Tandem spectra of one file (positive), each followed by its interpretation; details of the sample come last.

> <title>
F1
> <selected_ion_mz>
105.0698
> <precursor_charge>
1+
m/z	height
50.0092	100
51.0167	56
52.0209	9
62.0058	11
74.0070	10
Composition C8H9+; not identified further. Much of the strong signal is not assigned to this ion. Observed at 1.9 min.

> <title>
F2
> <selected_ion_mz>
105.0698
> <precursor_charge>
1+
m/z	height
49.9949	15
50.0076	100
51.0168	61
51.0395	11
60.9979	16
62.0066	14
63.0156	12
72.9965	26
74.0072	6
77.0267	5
Composition C8H9+; not identified further. Much of the strong signal is not assigned to this ion. Observed at 2.0 min.

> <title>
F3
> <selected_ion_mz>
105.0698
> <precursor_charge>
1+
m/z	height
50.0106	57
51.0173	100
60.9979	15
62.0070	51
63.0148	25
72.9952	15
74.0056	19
Composition C8H9+; not identified further. Much of the strong signal is not assigned to this ion. Observed at 2.0 min.

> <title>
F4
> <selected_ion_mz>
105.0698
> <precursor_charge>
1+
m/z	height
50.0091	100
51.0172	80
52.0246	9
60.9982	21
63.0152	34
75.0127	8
Composition C8H9+; not identified further. Much of the strong signal is not assigned to this ion. Observed at 2.0 min.

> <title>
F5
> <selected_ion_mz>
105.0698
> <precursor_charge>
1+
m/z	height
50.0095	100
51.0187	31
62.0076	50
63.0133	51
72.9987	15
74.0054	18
Composition C8H9+; not identified further. Much of the strong signal is not assigned to this ion. Observed at 2.0 min.

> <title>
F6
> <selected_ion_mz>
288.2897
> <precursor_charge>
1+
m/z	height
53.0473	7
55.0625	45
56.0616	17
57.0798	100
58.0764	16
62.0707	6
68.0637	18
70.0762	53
Ion formula probably C17H38NO2+. A better scan would help confirm this. Much of the strong signal is not assigned to this ion. Observed at 2.0 min.

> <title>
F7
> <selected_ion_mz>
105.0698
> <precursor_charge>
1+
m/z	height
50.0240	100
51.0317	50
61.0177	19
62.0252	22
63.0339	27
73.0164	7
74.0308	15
Ion formula probably C8H9+. Much of the strong signal is not assigned to this ion. Observed at 2.0 min.

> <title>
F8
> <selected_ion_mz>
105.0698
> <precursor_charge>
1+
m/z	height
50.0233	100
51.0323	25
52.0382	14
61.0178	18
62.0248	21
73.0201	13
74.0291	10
Ion formula probably C8H9+. Much of the strong signal is not assigned to this ion. Observed at 2.0 min.

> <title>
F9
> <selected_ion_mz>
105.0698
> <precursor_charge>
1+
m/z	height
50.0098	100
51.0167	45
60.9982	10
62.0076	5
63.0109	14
Composition C8H9+; not identified further. Much of the strong signal is not assigned to this ion. Observed at 2.0 min.

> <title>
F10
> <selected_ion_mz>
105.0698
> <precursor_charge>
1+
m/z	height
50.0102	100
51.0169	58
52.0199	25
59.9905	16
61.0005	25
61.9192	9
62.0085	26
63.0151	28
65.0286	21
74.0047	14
Composition C8H9+; not identified further. Much of the strong signal is not assigned to this ion. Observed at 2.0 min.

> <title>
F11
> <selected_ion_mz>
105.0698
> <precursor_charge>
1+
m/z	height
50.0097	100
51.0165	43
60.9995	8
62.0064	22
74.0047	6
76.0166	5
Composition C8H9+; not identified further. Much of the strong signal is not assigned to this ion. Observed at 2.0 min.

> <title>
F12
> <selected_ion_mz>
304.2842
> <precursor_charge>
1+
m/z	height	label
54.0364	5
55.0538	26	C4H7+
56.0481	100	C3H6N+
57.0511	11
57.0709	19	C4H9+
58.0669	7
65.0387	18	C5H5+
74.0596	16	C3H8NO+
77.0382	8	C6H5+
88.0755	45	C4H10NO+
89.0778	13
125.9119	9
167.0646	5
206.0824	14
C17H38NO3+; most likely C17H37NO3 as [M+H]+. No structure assigned. Observed at 2.0 min.
Structure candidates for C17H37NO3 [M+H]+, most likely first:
  N,N-bis(2-hydroxyethyl)tridecan-1-amine oxide, CCCCCCCCCCCCC[N+]([O-])(CCO)CCO, p=12%
  CCCCCCCCCCCC[N+]([O-])(CCO)CCCO (in silico), p=3%
  not listed, p=85%

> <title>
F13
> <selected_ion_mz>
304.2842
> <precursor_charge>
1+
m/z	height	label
55.0541	27	C4H7+
56.0493	100	C3H6N+
57.0690	39	C4H9+
58.0621	5
60.0425	10
74.0617	16
88.0741	34	C4H10NO+
132.0555	10
C17H38NO3+; most likely C17H37NO3 as [M+H]+. No structure assigned. Observed at 2.1 min.
Structure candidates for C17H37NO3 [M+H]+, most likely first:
  N,N-bis(2-hydroxyethyl)tridecan-1-amine oxide, CCCCCCCCCCCCC[N+]([O-])(CCO)CCO, p=12%
  CCCCCCCCCCCC[N+]([O-])(CCO)CCCO (in silico), p=3%
  not listed, p=85%

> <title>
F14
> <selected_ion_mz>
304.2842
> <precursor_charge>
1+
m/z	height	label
55.0561	23
56.0490	100	C3H6N+
57.0702	33	C4H9+
58.0637	21	C3H8N+
60.0463	11
68.0513	4
73.0517	8
74.0629	26
83.0646	15
88.0757	32	C4H10NO+
C17H38NO3+; most likely C17H37NO3 as [M+H]+. No structure assigned. Observed at 2.1 min.
Structure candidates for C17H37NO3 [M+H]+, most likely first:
  N,N-bis(2-hydroxyethyl)tridecan-1-amine oxide, CCCCCCCCCCCCC[N+]([O-])(CCO)CCO, p=12%
  CCCCCCCCCCCC[N+]([O-])(CCO)CCCO (in silico), p=3%
  not listed, p=85%

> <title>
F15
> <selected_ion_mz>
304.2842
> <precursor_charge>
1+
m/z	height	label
55.0435	16
55.0537	16	C4H7+
56.0497	100	C3H6N+
57.0692	100	C4H9+
58.0628	18
58.0741	11
71.0705	4
71.0864	7	C5H11+
74.0603	50	C3H8NO+
88.0737	44
90.0500	8
C17H38NO3+; most likely C17H37NO3 as [M+H]+. No structure assigned. Observed at 2.1 min.
Structure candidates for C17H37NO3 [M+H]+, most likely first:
  N,N-bis(2-hydroxyethyl)tridecan-1-amine oxide, CCCCCCCCCCCCC[N+]([O-])(CCO)CCO, p=12%
  CCCCCCCCCCCC[N+]([O-])(CCO)CCCO (in silico), p=3%
  not listed, p=85%

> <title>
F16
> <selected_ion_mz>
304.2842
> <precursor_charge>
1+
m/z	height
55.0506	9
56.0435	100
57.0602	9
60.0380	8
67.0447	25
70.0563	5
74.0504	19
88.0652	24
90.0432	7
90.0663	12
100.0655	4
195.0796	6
Ion formula probably C17H38NO3+. This ion alone may not settle the call. Much of the strong signal is not assigned to this ion. Observed at 2.1 min.

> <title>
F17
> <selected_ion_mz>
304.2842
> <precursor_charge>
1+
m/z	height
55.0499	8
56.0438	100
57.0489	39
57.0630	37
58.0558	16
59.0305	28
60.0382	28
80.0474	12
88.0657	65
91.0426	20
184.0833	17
Ion formula probably C17H38NO3+. This ion alone may not settle the call. Much of the strong signal is not assigned to this ion. Observed at 2.1 min.

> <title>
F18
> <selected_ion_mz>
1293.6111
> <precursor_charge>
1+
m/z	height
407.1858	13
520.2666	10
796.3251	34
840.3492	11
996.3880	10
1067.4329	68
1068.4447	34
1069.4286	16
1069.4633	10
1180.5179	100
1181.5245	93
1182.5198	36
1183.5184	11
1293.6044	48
[M+Na]+ of C62H86N12O17; a weak lead is Actinomycin X0(beta), Cc1c2oc3c(C)ccc(C(=O)NC4C(=O)NC(C(C)C)C(=O)N5CCCC5C(=O)N(C)CC(=O)N(C)C(C(C)C)C(=O)OC4C)c3nc-2c(C(=O)NC2C(=O)NC(C(C)C)C(=O)N3CC(O)CC3C(=O)N(C)CC(=O)N(C)C(C(C)C)C(=O)OC2C)c(N)c1=O or something close to it. Observed at 2.1 min.
Structure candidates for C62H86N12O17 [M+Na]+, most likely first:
  Actinomycin X0(beta), Cc1c2oc3c(C)ccc(C(=O)NC4C(=O)NC(C(C)C)C(=O)N5CCCC5C(=O)N(C)CC(=O)N(C)C(C(C)C)C(=O)OC4C)c3nc-2c(C(=O)NC2C(=O)NC(C(C)C)C(=O)N3CC(O)CC3C(=O)N(C)CC(=O)N(C)C(C(C)C)C(=O)OC2C)c(N)c1=O, p=21%
  Cc1c2oc3c(C)ccc(C(=O)NC4C(=O)NC(C(C)C)C(=O)N5CC(O)CC5C(=O)N(C)CC(=O)N(C)C(C(C)C)C(=O)OC4C)c3nc-2c(C(=O)NC2C(=O)NC(C(C)C)C(=O)N3CCCC3C(=O)N(C)CC(=O)N(C)C(C(C)C)C(=O)OC2C)c(N)c1=O, p=7%
  not listed, p=72%

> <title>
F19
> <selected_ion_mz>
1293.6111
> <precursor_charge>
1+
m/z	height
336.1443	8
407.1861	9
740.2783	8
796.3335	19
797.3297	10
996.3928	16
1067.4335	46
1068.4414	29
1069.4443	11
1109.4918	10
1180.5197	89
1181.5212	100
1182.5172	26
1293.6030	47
[M+Na]+ of C62H86N12O17; a weak lead is Actinomycin X0(beta), Cc1c2oc3c(C)ccc(C(=O)NC4C(=O)NC(C(C)C)C(=O)N5CCCC5C(=O)N(C)CC(=O)N(C)C(C(C)C)C(=O)OC4C)c3nc-2c(C(=O)NC2C(=O)NC(C(C)C)C(=O)N3CC(O)CC3C(=O)N(C)CC(=O)N(C)C(C(C)C)C(=O)OC2C)c(N)c1=O or something close to it. Observed at 2.1 min.
Structure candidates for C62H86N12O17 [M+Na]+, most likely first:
  Actinomycin X0(beta), Cc1c2oc3c(C)ccc(C(=O)NC4C(=O)NC(C(C)C)C(=O)N5CCCC5C(=O)N(C)CC(=O)N(C)C(C(C)C)C(=O)OC4C)c3nc-2c(C(=O)NC2C(=O)NC(C(C)C)C(=O)N3CC(O)CC3C(=O)N(C)CC(=O)N(C)C(C(C)C)C(=O)OC2C)c(N)c1=O, p=21%
  Cc1c2oc3c(C)ccc(C(=O)NC4C(=O)NC(C(C)C)C(=O)N5CC(O)CC5C(=O)N(C)CC(=O)N(C)C(C(C)C)C(=O)OC4C)c3nc-2c(C(=O)NC2C(=O)NC(C(C)C)C(=O)N3CCCC3C(=O)N(C)CC(=O)N(C)C(C(C)C)C(=O)OC2C)c(N)c1=O, p=7%
  not listed, p=72%

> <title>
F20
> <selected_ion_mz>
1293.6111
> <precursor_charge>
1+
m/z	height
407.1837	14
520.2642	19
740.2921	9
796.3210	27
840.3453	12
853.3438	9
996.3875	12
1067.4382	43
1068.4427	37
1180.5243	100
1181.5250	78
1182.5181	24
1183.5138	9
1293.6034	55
[M+Na]+ of C62H86N12O17; a weak lead is Actinomycin X0(beta), Cc1c2oc3c(C)ccc(C(=O)NC4C(=O)NC(C(C)C)C(=O)N5CCCC5C(=O)N(C)CC(=O)N(C)C(C(C)C)C(=O)OC4C)c3nc-2c(C(=O)NC2C(=O)NC(C(C)C)C(=O)N3CC(O)CC3C(=O)N(C)CC(=O)N(C)C(C(C)C)C(=O)OC2C)c(N)c1=O or something close to it. Observed at 2.1 min.
Structure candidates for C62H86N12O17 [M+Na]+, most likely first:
  Actinomycin X0(beta), Cc1c2oc3c(C)ccc(C(=O)NC4C(=O)NC(C(C)C)C(=O)N5CCCC5C(=O)N(C)CC(=O)N(C)C(C(C)C)C(=O)OC4C)c3nc-2c(C(=O)NC2C(=O)NC(C(C)C)C(=O)N3CC(O)CC3C(=O)N(C)CC(=O)N(C)C(C(C)C)C(=O)OC2C)c(N)c1=O, p=21%
  Cc1c2oc3c(C)ccc(C(=O)NC4C(=O)NC(C(C)C)C(=O)N5CC(O)CC5C(=O)N(C)CC(=O)N(C)C(C(C)C)C(=O)OC4C)c3nc-2c(C(=O)NC2C(=O)NC(C(C)C)C(=O)N3CCCC3C(=O)N(C)CC(=O)N(C)C(C(C)C)C(=O)OC2C)c(N)c1=O, p=7%
  not listed, p=72%

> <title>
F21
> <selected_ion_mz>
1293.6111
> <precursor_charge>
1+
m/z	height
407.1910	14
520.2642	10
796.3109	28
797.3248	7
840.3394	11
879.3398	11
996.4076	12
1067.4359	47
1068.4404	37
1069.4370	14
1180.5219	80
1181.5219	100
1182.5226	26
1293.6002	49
[M+Na]+ of C62H86N12O17; a weak lead is Actinomycin X0(beta), Cc1c2oc3c(C)ccc(C(=O)NC4C(=O)NC(C(C)C)C(=O)N5CCCC5C(=O)N(C)CC(=O)N(C)C(C(C)C)C(=O)OC4C)c3nc-2c(C(=O)NC2C(=O)NC(C(C)C)C(=O)N3CC(O)CC3C(=O)N(C)CC(=O)N(C)C(C(C)C)C(=O)OC2C)c(N)c1=O or something close to it. Observed at 2.1 min.
Structure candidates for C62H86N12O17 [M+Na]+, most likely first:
  Actinomycin X0(beta), Cc1c2oc3c(C)ccc(C(=O)NC4C(=O)NC(C(C)C)C(=O)N5CCCC5C(=O)N(C)CC(=O)N(C)C(C(C)C)C(=O)OC4C)c3nc-2c(C(=O)NC2C(=O)NC(C(C)C)C(=O)N3CC(O)CC3C(=O)N(C)CC(=O)N(C)C(C(C)C)C(=O)OC2C)c(N)c1=O, p=21%
  Cc1c2oc3c(C)ccc(C(=O)NC4C(=O)NC(C(C)C)C(=O)N5CC(O)CC5C(=O)N(C)CC(=O)N(C)C(C(C)C)C(=O)OC4C)c3nc-2c(C(=O)NC2C(=O)NC(C(C)C)C(=O)N3CCCC3C(=O)N(C)CC(=O)N(C)C(C(C)C)C(=O)OC2C)c(N)c1=O, p=7%
  not listed, p=72%

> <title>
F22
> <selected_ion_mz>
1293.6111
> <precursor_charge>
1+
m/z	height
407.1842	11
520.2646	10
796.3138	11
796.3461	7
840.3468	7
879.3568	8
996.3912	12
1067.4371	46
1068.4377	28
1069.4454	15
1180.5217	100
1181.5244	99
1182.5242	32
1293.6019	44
[M+Na]+ of C62H86N12O17; a weak lead is Actinomycin X0(beta), Cc1c2oc3c(C)ccc(C(=O)NC4C(=O)NC(C(C)C)C(=O)N5CCCC5C(=O)N(C)CC(=O)N(C)C(C(C)C)C(=O)OC4C)c3nc-2c(C(=O)NC2C(=O)NC(C(C)C)C(=O)N3CC(O)CC3C(=O)N(C)CC(=O)N(C)C(C(C)C)C(=O)OC2C)c(N)c1=O or something close to it. Observed at 2.1 min.
Structure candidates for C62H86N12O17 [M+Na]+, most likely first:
  Actinomycin X0(beta), Cc1c2oc3c(C)ccc(C(=O)NC4C(=O)NC(C(C)C)C(=O)N5CCCC5C(=O)N(C)CC(=O)N(C)C(C(C)C)C(=O)OC4C)c3nc-2c(C(=O)NC2C(=O)NC(C(C)C)C(=O)N3CC(O)CC3C(=O)N(C)CC(=O)N(C)C(C(C)C)C(=O)OC2C)c(N)c1=O, p=21%
  Cc1c2oc3c(C)ccc(C(=O)NC4C(=O)NC(C(C)C)C(=O)N5CC(O)CC5C(=O)N(C)CC(=O)N(C)C(C(C)C)C(=O)OC4C)c3nc-2c(C(=O)NC2C(=O)NC(C(C)C)C(=O)N3CCCC3C(=O)N(C)CC(=O)N(C)C(C(C)C)C(=O)OC2C)c(N)c1=O, p=7%
  not listed, p=72%

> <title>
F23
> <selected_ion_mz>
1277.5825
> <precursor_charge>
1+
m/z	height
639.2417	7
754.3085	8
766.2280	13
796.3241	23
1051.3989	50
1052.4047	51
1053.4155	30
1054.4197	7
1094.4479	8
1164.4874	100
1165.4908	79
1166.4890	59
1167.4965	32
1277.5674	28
Ion formula probably C61H82N12NaO17+. Observed at 2.1 min.

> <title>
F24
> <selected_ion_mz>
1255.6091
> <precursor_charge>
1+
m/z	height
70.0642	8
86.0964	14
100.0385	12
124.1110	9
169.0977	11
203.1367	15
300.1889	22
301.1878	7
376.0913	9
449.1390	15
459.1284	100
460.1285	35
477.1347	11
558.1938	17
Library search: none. Formula: undetermined. Low-mass fragments fit 86.0964 C5H12N+, 70.0642 C4H8N+. Observed at 2.2 min.

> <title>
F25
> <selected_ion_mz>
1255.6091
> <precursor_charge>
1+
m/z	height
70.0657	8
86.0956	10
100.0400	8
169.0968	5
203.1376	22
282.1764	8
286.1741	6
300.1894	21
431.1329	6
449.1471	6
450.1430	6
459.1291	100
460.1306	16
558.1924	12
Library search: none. Formula: undetermined. Low-mass fragments fit 100.0400 C4H6NO2+, 86.0956 C5H12N+, 70.0657 C4H8N+. Observed at 2.2 min.

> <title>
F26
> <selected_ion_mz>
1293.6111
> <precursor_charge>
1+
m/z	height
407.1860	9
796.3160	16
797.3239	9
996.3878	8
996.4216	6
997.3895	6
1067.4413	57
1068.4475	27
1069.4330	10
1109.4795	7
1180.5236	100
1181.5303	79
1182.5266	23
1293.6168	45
[M+Na]+ of C62H86N12O17; a weak lead is Actinomycin X0(beta), Cc1c2oc3c(C)ccc(C(=O)NC4C(=O)NC(C(C)C)C(=O)N5CCCC5C(=O)N(C)CC(=O)N(C)C(C(C)C)C(=O)OC4C)c3nc-2c(C(=O)NC2C(=O)NC(C(C)C)C(=O)N3CC(O)CC3C(=O)N(C)CC(=O)N(C)C(C(C)C)C(=O)OC2C)c(N)c1=O or something close to it. Observed at 2.2 min.
Structure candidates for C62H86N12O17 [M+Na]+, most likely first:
  Actinomycin X0(beta), Cc1c2oc3c(C)ccc(C(=O)NC4C(=O)NC(C(C)C)C(=O)N5CCCC5C(=O)N(C)CC(=O)N(C)C(C(C)C)C(=O)OC4C)c3nc-2c(C(=O)NC2C(=O)NC(C(C)C)C(=O)N3CC(O)CC3C(=O)N(C)CC(=O)N(C)C(C(C)C)C(=O)OC2C)c(N)c1=O, p=21%
  Cc1c2oc3c(C)ccc(C(=O)NC4C(=O)NC(C(C)C)C(=O)N5CC(O)CC5C(=O)N(C)CC(=O)N(C)C(C(C)C)C(=O)OC4C)c3nc-2c(C(=O)NC2C(=O)NC(C(C)C)C(=O)N3CCCC3C(=O)N(C)CC(=O)N(C)C(C(C)C)C(=O)OC2C)c(N)c1=O, p=7%
  not listed, p=72%

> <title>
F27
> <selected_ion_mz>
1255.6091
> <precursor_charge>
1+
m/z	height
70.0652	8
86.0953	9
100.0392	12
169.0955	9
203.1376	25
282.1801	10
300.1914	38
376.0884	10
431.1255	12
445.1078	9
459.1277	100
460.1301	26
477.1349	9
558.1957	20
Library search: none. Formula: undetermined. Low-mass fragments fit 100.0392 C4H6NO2+, 86.0953 C5H12N+, 70.0652 C4H8N+. Observed at 2.2 min.

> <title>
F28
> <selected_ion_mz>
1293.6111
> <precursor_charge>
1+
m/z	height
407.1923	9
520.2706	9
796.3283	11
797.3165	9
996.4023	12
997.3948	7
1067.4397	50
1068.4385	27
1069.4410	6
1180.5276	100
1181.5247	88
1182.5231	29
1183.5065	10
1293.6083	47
[M+Na]+ of C62H86N12O17; a weak lead is Actinomycin X0(beta), Cc1c2oc3c(C)ccc(C(=O)NC4C(=O)NC(C(C)C)C(=O)N5CCCC5C(=O)N(C)CC(=O)N(C)C(C(C)C)C(=O)OC4C)c3nc-2c(C(=O)NC2C(=O)NC(C(C)C)C(=O)N3CC(O)CC3C(=O)N(C)CC(=O)N(C)C(C(C)C)C(=O)OC2C)c(N)c1=O or something close to it. Observed at 2.2 min.
Structure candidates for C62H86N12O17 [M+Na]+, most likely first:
  Actinomycin X0(beta), Cc1c2oc3c(C)ccc(C(=O)NC4C(=O)NC(C(C)C)C(=O)N5CCCC5C(=O)N(C)CC(=O)N(C)C(C(C)C)C(=O)OC4C)c3nc-2c(C(=O)NC2C(=O)NC(C(C)C)C(=O)N3CC(O)CC3C(=O)N(C)CC(=O)N(C)C(C(C)C)C(=O)OC2C)c(N)c1=O, p=22%
  Cc1c2oc3c(C)ccc(C(=O)NC4C(=O)NC(C(C)C)C(=O)N5CC(O)CC5C(=O)N(C)CC(=O)N(C)C(C(C)C)C(=O)OC4C)c3nc-2c(C(=O)NC2C(=O)NC(C(C)C)C(=O)N3CCCC3C(=O)N(C)CC(=O)N(C)C(C(C)C)C(=O)OC2C)c(N)c1=O, p=7%
  not listed, p=71%

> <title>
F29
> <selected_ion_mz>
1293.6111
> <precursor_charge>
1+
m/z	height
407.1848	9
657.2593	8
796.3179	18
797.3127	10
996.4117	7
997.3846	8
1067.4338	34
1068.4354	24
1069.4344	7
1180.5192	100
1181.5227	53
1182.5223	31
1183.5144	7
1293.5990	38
[M+Na]+ of C62H86N12O17; a weak lead is Actinomycin X0(beta), Cc1c2oc3c(C)ccc(C(=O)NC4C(=O)NC(C(C)C)C(=O)N5CCCC5C(=O)N(C)CC(=O)N(C)C(C(C)C)C(=O)OC4C)c3nc-2c(C(=O)NC2C(=O)NC(C(C)C)C(=O)N3CC(O)CC3C(=O)N(C)CC(=O)N(C)C(C(C)C)C(=O)OC2C)c(N)c1=O or something close to it. Observed at 2.2 min.
Structure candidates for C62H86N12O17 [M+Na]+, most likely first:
  Actinomycin X0(beta), Cc1c2oc3c(C)ccc(C(=O)NC4C(=O)NC(C(C)C)C(=O)N5CCCC5C(=O)N(C)CC(=O)N(C)C(C(C)C)C(=O)OC4C)c3nc-2c(C(=O)NC2C(=O)NC(C(C)C)C(=O)N3CC(O)CC3C(=O)N(C)CC(=O)N(C)C(C(C)C)C(=O)OC2C)c(N)c1=O, p=21%
  Cc1c2oc3c(C)ccc(C(=O)NC4C(=O)NC(C(C)C)C(=O)N5CC(O)CC5C(=O)N(C)CC(=O)N(C)C(C(C)C)C(=O)OC4C)c3nc-2c(C(=O)NC2C(=O)NC(C(C)C)C(=O)N3CCCC3C(=O)N(C)CC(=O)N(C)C(C(C)C)C(=O)OC2C)c(N)c1=O, p=7%
  not listed, p=72%

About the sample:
Source: Antarctic bacteria
Mass spectrometer: Agilent QTOF
Study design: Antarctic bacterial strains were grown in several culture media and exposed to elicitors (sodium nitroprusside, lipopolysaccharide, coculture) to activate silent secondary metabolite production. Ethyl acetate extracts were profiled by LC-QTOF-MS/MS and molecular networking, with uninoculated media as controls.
Run details: medium: IMA
Dataset: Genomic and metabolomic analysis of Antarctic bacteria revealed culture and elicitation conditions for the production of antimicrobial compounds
